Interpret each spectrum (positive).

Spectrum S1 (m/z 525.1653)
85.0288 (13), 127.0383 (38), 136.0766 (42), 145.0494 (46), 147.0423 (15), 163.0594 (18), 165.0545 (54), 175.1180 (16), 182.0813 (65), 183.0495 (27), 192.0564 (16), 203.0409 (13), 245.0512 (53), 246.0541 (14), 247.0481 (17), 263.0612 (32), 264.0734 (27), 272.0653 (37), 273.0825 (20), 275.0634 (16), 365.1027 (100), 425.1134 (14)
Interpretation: Fragments with one fitting formula: 145.0494 C6H9O4+, 85.0288 C4H5O2+. No formula scored well. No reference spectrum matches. Retention 0.3 min.

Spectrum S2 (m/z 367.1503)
118.0633 (9), 130.0632 (15), 132.0799 (15, C9H10N+), 144.0798 (28, C10H10N+), 145.0809 (9), 146.0609 (68, C9H8NO+), 147.0656 (9), 156.0801 (22, C11H10N+), 168.0786 (18, C9H12O3+•), 172.0596 (7, C7H10NO4+ loss of C10H13NO3), 183.0891 (14, C9H13NO3+•), 188.0710 (100, C11H10NO2+ loss of C6H13NO5), 189.0745 (14), 202.0857 (8, C12H12NO2+ loss of C5H11NO5), 203.0546 (8, C8H11O6+ loss of C9H12N2O), 229.0970 (13, C13H13N2O2+ loss of C4H10O5), 258.1085 (14), 259.1154 (7), 303.1318 (14, C13H21NO7+•), 332.1135 (25, C17H18NO6+ loss of H2O + NH3), 349.1415 (8), 365.1064 (10)
Interpretation: [M+H]+ of C17H22N2O7, probably 1-beta-D-Glucopyranosyl-L-tryptophan, NC(Cc1cn(C2OC(CO)C(O)C(O)C2O)c2ccccc12)C(=O)O. Likely class: Nucleoside and nucleotide analogues. Retention 0.9 min.
Structure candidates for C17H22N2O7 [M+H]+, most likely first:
  1-beta-D-Glucopyranosyl-L-tryptophan, NC(Cc1cn(C2OC(CO)C(O)C(O)C2O)c2ccccc12)C(=O)O (70%)
  Tryptophan 2-C-mannoside, NC(Cc1c(C2OC(CO)C(O)C(O)C2O)[nH]c2ccccc12)C(=O)O (9%)
  not listed (21%)

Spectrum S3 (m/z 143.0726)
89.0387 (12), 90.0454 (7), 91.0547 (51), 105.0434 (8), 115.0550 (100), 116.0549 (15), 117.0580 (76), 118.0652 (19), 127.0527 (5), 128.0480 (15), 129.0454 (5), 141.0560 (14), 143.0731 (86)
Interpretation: Fragments with one fitting formula: 91.0547 C7H7+, 89.0387 C7H5+. Often a marker: 91.0547 (benzyl or tropylium); isomers are possible. No formula scored well. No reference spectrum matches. Retention 1.0 min.

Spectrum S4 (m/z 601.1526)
255.0651 (4, C15H11O4+), 277.0437 (6), 439.0996 (100, C21H20NaO9+ loss of C6H10O5), 440.0976 (19), 601.1542 (57, C27H30NaO14+ (precursor))
Interpretation: Likely formula C27H30O14 ([M+Na]+, ion C27H30NaO14+). Another ion of the same compound would help confirm this. Retention 2.9 min.

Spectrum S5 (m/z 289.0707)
91.0563 (3), 107.0486 (10, C7H7O+ loss of C8H6O5), 119.0497 (4, C8H7O+ loss of C7H6O5), 121.0277 (5, C7H5O2+ loss of C8H8O4), 133.1060 (2), 145.0617 (2), 147.0443 (4), 149.0233 (54, C8H5O3+ loss of C7H8O3), 150.0267 (3), 153.0189 (17, C7H5O4+ loss of C8H8O2), 169.0651 (7, C12H9O+ loss of C3H4O5), 187.0763 (3), 197.0616 (7), 215.0706 (100, C13H11O3+ loss of C2H2O3), 216.0738 (10), 225.0561 (2), 243.0636 (24), 244.0675 (3), 253.0498 (2), 271.0606 (32, C15H11O5+ loss of H2O), 272.0673 (5), 273.0660 (2)
Interpretation: [M+H]+ of C15H12O6, probably Dihydrokaempferol, O=C1c2c(O)cc(O)cc2OC(c2ccc(O)cc2)C1O. Likely class: Flavonoids. Retention 3.1 min.
Structure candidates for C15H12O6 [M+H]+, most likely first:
  Dihydrokaempferol, O=C1c2c(O)cc(O)cc2OC(c2ccc(O)cc2)C1O (72%)
  not listed (28%)

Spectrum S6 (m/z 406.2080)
85.0636 (17), 119.0845 (16), 121.1024 (11), 131.0841 (57), 145.1005 (45, C11H13+), 147.1170 (25, C11H15+), 149.0960 (85, C10H13O+), 150.1010 (13), 163.1129 (34), 165.0890 (13), 167.1061 (42, C10H15O2+), 191.1058 (73, C12H15O2+), 203.0543 (17, C8H11O6+), 207.1355 (16), 209.1161 (100, C12H17O3+ loss of C6H15NO6), 214.0677 (15), 223.0672 (15), 227.1288 (54), 229.1208 (12), 241.0780 (11), 265.0763 (12), 367.1048 (27)
Interpretation: Likely 12:4+3O fatty acyl hexoside, O=C(O)CC1CCC(=O)C1CC=CCCOC1OC(CO)C(O)C(O)C1O or a close isomer (C18H28O9, [M+NH4]+). Likely class: Fatty Acyls. Retention 3.2 min.
Structure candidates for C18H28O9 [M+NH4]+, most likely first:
  12:4+3O fatty acyl hexoside, O=C(O)CC1CCC(=O)C1CC=CCCOC1OC(CO)C(O)C(O)C1O (11%)
  CC=CC(CC1C(=O)CCC1CC(=O)O)OC1OC(CO)C(O)C(O)C1O (6%)
  beta-Glucopyranosyl-11-hydroxyjasmonic acid, CC(C=CCC1C(=O)CCC1CC(=O)O)OC1OC(CO)C(O)C(O)C1O (4%)
  O=C(O)CC1CCC(=O)C1CC=CCCOC1C(CO)OC(O)C(O)C1O (3%)
  not listed (76%)

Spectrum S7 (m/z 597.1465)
147.0437 (4, C9H7O2+), 175.0387 (42, C10H7O3+), 176.0428 (4), 181.0467 (18), 207.0647 (100, C11H11O4+), 208.0663 (11), 271.0608 (13, C15H11O5+), 272.0625 (5), 273.0763 (21, C15H13O5+), 274.0782 (7)
Interpretation: Best ion formula, uncertain: C26H29O16+. Retention 3.4 min.

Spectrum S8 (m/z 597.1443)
119.0491 (3), 147.0439 (8, C9H7O2+), 151.0398 (1), 157.0372 (1), 175.0386 (36, C10H7O3+), 176.0411 (4), 177.0558 (3), 181.0502 (12, C9H9O4+), 182.0550 (1), 207.0653 (100, C11H11O4+), 208.0702 (11), 209.0709 (2), 255.0639 (1), 271.0545 (2), 277.0436 (1), 298.2068 (1)
Interpretation: Best ion formula, uncertain: C26H29O16+. Likely class: Organooxygen compounds. Retention 3.5 min.

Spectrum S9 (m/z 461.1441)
107.0490 (100, C7H7O+), 108.0542 (10), 151.0399 (68, C8H7O3+), 189.0571 (8), 229.0517 (10), 255.0702 (7, C8H15O9+), 271.0602 (9, C15H11O5+ loss of C8H14O5), 277.0889 (12), 281.0816 (10, C17H13O4+ loss of C6H12O6), 291.1021 (7, C19H15O3+ loss of C4H10O7), 293.0816 (22, C18H13O4+ loss of C5H12O6), 295.0966 (12, C18H15O4+ loss of C5H10O6), 305.0813 (31), 311.0909 (7, C18H15O5+ loss of C5H10O5), 319.0963 (8, C20H15O4+ loss of C3H10O6), 323.0885 (16), 335.0901 (8, C20H15O5+ loss of C3H10O5), 341.1051 (12), 347.0930 (8), 365.1003 (8), 458.1131 (11), 459.1230 (13)
Interpretation: Likely formula C23H24O10 ([M+H]+, ion C23H25O10+). A better scan would help confirm this. Retention 3.6 min.

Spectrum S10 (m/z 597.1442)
119.0491 (2), 147.0438 (8, C9H7O2+), 175.0390 (37, C10H7O3+), 176.0413 (4), 177.0477 (1), 181.0494 (9, C9H9O4+), 182.0523 (2), 207.0651 (100, C11H11O4+), 208.0679 (13), 209.0718 (1), 255.0690 (3), 271.0603 (48, C15H11O5+), 272.0635 (7), 273.0653 (2)
Interpretation: Best ion formula, uncertain: C26H29O16+. Retention 3.7 min.

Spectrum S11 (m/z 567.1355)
117.0351 (2), 145.0276 (20, C9H5O2+), 146.0349 (3), 147.0446 (2), 151.0403 (2), 175.0371 (3), 177.0550 (100, C10H9O3+), 178.0572 (20), 181.0489 (15, C9H9O4+), 182.0522 (2), 207.0648 (9, C11H11O4+), 217.0822 (2), 255.0595 (2), 271.0603 (2)
Interpretation: Best ion formula, uncertain: C25H27O15+. Retention 3.7 min.
Structure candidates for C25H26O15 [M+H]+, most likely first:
  COc1cc(C=CC(=O)OC(C(=O)O)C(O)C(O)C(OC(=O)c2cc(OC)c(O)c(OC)c2)C(=O)O)ccc1O (in silico) (13%)
  not listed (87%)

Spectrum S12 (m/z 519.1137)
177.0564 (4), 270.9944 (3), 271.0590 (100, C15H11O5+), 272.0648 (18), 327.0181 (5, C9H11O13+ loss of C15H12), 333.0259 (2), 345.0296 (16), 359.0276 (3), 363.0380 (30), 364.0463 (3), 365.0325 (2), 489.0610 (2)
Interpretation: Likely O=C(O)CC(=O)OCC1OC(Oc2cc(O)c3c(=O)cc(-c4ccc(O)cc4)oc3c2)C(O)C(O)C1O or a close isomer (C24H22O13, [M+H]+). A better scan would help confirm this. Retention 3.9 min.

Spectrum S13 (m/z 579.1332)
117.0330 (1), 145.0279 (23, C9H5O2+), 146.0335 (2), 149.0572 (2), 151.0384 (10, C8H7O3+), 152.0419 (2), 177.0546 (100, C10H9O3+), 178.0593 (13), 181.0467 (1), 283.0581 (1)
Interpretation: Best ion formula, uncertain: C26H27O15+. Retention 4.0 min.

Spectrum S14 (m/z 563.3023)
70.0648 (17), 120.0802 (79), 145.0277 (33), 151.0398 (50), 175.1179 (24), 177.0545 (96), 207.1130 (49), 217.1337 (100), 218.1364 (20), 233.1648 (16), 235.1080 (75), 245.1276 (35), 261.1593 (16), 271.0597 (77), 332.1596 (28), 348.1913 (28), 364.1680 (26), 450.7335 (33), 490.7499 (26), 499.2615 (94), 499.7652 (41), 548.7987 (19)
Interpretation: Fragments with one fitting formula: 120.0802 C8H10N+, 70.0648 C4H8N+. Often a marker: 120.0802 (phenylalanine immonium), 70.0648 (proline immonium); isomers are possible. No formula scored well. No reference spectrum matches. Retention 4.2 min.

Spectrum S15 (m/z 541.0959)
255.0646 (8, C15H11O4+), 271.0608 (29, C15H11O5+), 272.0626 (4), 293.0419 (100, C15H10NaO5+), 294.0439 (18), 295.0507 (2), 311.0599 (2), 327.0158 (2), 345.0275 (7), 363.0377 (10), 364.0422 (5), 369.0230 (1), 455.0948 (14, C21H20NaO10+ loss of C3H2O3), 456.0954 (4), 497.1021 (9), 498.1104 (3), 523.0898 (3), 539.2288 (2), 541.0930 (39, C24H22NaO13+ (precursor))
Interpretation: Likely Malonylgenistin, O=C(O)CC(=O)OCC1OC(Oc2cc(O)c3c(=O)c(-c4ccc(O)cc4)coc3c2)C(O)C(O)C1O or a close isomer (C24H22O13, [M+Na]+). Retention 4.2 min.
Structure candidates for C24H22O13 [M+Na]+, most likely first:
  Malonylgenistin, O=C(O)CC(=O)OCC1OC(Oc2cc(O)c3c(=O)c(-c4ccc(O)cc4)coc3c2)C(O)C(O)C1O (23%)
  O=C(O)CC(=O)OCC1OC(Oc2cc(O)c3c(=O)cc(-c4ccc(O)cc4)oc3c2)C(O)C(O)C1O (16%)
  not listed (61%)

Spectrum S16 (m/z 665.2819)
140.0722 (12), 151.0397 (30, C8H7O3+), 204.0647 (40, C11H10NO3+), 206.0800 (10, C9H10N4O2+•), 259.1056 (14, C11H17NO6+•), 285.1248 (13, C19H15N3+•), 301.1195 (84), 303.1345 (24, C16H19N2O4+), 304.1360 (9), 313.1202 (15, C20H15N3O+•), 319.1289 (90, C16H19N2O5+), 320.1310 (22), 337.1399 (11, C16H21N2O6+), 345.1441 (12, C18H21N2O5+), 474.1671 (45), 475.1749 (57, C28H27O7+ loss of C6H14N4O3), 476.1754 (19), 615.2444 (57, C33H35N4O8+ loss of CH6O2), 616.2474 (26), 617.2515 (8), 622.0278 (100), 623.0366 (13)
Interpretation: Best ion formula, uncertain: C34H41N4O10+. Retention 4.3 min.

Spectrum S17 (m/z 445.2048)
129.1060 (6), 271.0623 (13), 285.0681 (4), 333.0789 (32, C11H18NaO10+ loss of C8H16), 334.0829 (7), 445.2037 (100, C19H34NaO10+ (precursor))
Interpretation: Tentatively 1-Octen-3-yl primeveroside, C=CC(CCCCC)OC1OC(COC2OCC(O)C(O)C2O)C(O)C(O)C1O or a related isomer (C19H34O10, [M+Na]+). Retention 4.3 min.
Structure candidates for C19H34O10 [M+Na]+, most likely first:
  1-Octen-3-yl primeveroside, C=CC(CCCCC)OC1OC(COC2OCC(O)C(O)C2O)C(O)C(O)C1O (35%)
  not listed (65%)

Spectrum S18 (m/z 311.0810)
92.0499 (19, C6H6N+ from *c1ccc(N)cc1), 93.0556 (2), 108.0442 (37, C6H6NO+), 109.0466 (2), 110.0599 (3), 120.0555 (2), 125.0575 (3), 127.0501 (4, C5H7N2O2+ loss of C7H8N2O2S), 141.0530 (5), 154.0608 (11, C6H8N3O2+ from *Nc1cc(OC)nc(OC)n1), 155.0685 (8), 156.0112 (39, C6H6NO2S+ from *S(=O)(=O)c1ccc(N)cc1), 156.0766 (100, C6H10N3O2+ from *Nc1cc(OC)nc(OC)n1), 157.0146 (2), 157.0800 (6), 173.0582 (8), 218.0234 (9, C6H8N3O4S+ from *S(=O)(=O)Nc1cc(OC)nc(OC)n1), 230.0793 (4), 236.0341 (1), 245.1033 (11, C12H13N4O2+ loss of H2O2S), 246.1071 (1), 311.0806 (17, C12H15N4O4S+ (precursor))
Interpretation: [M+H]+ of C12H14N4O4S, probably Sulfadimethoxine, COc1cc(NS(=O)(=O)c2ccc(N)cc2)nc(OC)n1. Likely class: Benzene and substituted derivatives. Retention 4.4 min.
Structure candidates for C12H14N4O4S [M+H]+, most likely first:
  Sulfadimethoxine, COc1cc(NS(=O)(=O)c2ccc(N)cc2)nc(OC)n1 (79%)
  sulphamoprine, COc1cc(OC)nc(NS(=O)(=O)c2ccc(N)cc2)n1 (9%)
  Sulfadoxine, COc1ncnc(NS(=O)(=O)c2ccc(N)cc2)c1OC (5%)
  not listed (7%)

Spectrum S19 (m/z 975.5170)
141.0178 (14, C6H5O4+), 145.0496 (6, C6H9O4+), 159.0278 (8, C6H7O5+), 163.0613 (14), 201.1630 (5, C15H21+), 203.1792 (5, C15H23+), 271.0560 (5), 381.3136 (7, C27H41O+), 409.3482 (4), 421.3474 (26, C30H45O+), 422.3496 (10), 437.3459 (5, C23H49O7+), 439.3575 (43, C30H47O2+), 440.3599 (18), 455.3521 (9, C30H47O3+), 457.3665 (47, C30H49O3+), 458.3716 (15), 497.1059 (100, C25H21O11+), 498.1096 (73, C32H18O6+•), 499.1106 (18), 597.3807 (4, C36H53O7+), 615.3920 (4)
Interpretation: Likely formula C48H78O20 ([M+H]+, ion C48H79O20+). Retention 4.5 min.

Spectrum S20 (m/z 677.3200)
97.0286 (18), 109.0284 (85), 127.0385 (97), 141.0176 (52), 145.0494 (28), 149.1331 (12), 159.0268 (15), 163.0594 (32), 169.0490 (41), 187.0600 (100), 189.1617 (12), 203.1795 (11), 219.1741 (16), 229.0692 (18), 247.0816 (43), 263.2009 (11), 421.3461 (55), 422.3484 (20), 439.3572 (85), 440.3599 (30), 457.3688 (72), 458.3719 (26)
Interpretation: Fragments with one fitting formula: 145.0494 C6H9O4+, 109.0284 C6H5O2+, 97.0286 C5H5O2+. No formula scored well. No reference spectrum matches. Retention 4.8 min.

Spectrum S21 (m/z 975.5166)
141.0181 (22, C6H5O4+), 145.0493 (14, C6H9O4+), 159.0297 (13), 163.0592 (35, C6H11O5+), 177.0413 (8), 177.1646 (6, C13H21+), 189.1653 (7), 203.1790 (7, C15H23+), 219.1740 (7, C15H23O+), 263.2016 (7), 339.0947 (7), 381.3156 (9, C27H41O+), 421.3469 (39, C30H45O+), 422.3489 (15), 439.3581 (95, C30H47O2+), 440.3607 (30), 441.3625 (6), 457.3694 (100), 458.3705 (33), 597.3811 (8), 615.3903 (13, C36H55O8+), 633.3992 (6, C36H57O9+)
Interpretation: Likely formula C48H78O20 ([M+H]+, ion C48H79O20+). Retention 4.8 min.

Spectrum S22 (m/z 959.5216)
129.0541 (12, C6H9O3+), 141.0181 (20, C6H5O4+), 147.0651 (15, C6H11O4+), 149.1324 (9, C11H17+), 159.0283 (9, C6H7O5+), 189.1638 (12, C14H21+), 193.1585 (7, C13H21O+), 205.1588 (12, C14H21O+), 207.1744 (18, C14H23O+), 215.1801 (7, C16H23+), 219.1743 (9, C15H23O+), 233.1899 (15, C16H25O+), 381.3165 (9, C27H41O+), 409.3471 (9, C29H45O+), 421.3466 (57, C30H45O+), 422.3508 (17), 439.3575 (100, C30H47O2+), 440.3615 (35), 457.3678 (70, C30H49O3+), 458.3719 (24), 597.3797 (9, C36H53O7+), 615.3898 (13, C36H55O8+)
Interpretation: Tentatively CC1OC(OC2C(OC3C(OC4CCC5(C)C(CCC6(C)C5CC=C5C7CC(C)(CO)CC(O)C7(C)CCC56C)C4(C)CO)OC(C(=O)O)C(O)C3O)OC(CO)C(O)C2O)C(O)C(O)C1O or a related isomer (C48H78O19, [M+H]+). Retention 4.9 min.
Structure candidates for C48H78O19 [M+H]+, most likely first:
  CC1OC(OC2C(OC3C(OC4CCC5(C)C(CCC6(C)C5CC=C5C7CC(C)(CO)CC(O)C7(C)CCC56C)C4(C)CO)OC(C(=O)O)C(O)C3O)OC(CO)C(O)C2O)C(O)C(O)C1O (26%)
  soyasaponin A3, CC1OC(OC2C(OC3C(OC4CCC5(C)C(CCC6(C)C5CC=C5C7CC(C)(C)C(O)C(O)C7(C)CCC56C)C4(C)CO)OC(C(=O)O)C(O)C3O)OC(CO)C(O)C2O)C(O)C(O)C1O (11%)
  CC1OC(OC2C(OC3C(OC4CCC5(C)C(CCC6(C)C5CC=C5C7CC(C)(CO)C(C)C(O)C7(C)CCC56C)C4CO)OC(C(=O)O)C(O)C3O)OC(CO)C(O)C2O)C(O)C(O)C1O (5%)
  not listed (58%)

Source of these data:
Source given for the study: food metagenome
Mass spectrometer: maXis
Preparation in this study: Ethanol extraction of food samples; C18 reversed-phase UHPLC on a Bruker maXis Impact, positive-mode LC-MS/MS.
Material: tofu
Method: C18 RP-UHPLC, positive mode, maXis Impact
Extract: ethanol
Food group: Tofu
Study: GFOP - Food - Plate15 grain
MassIVE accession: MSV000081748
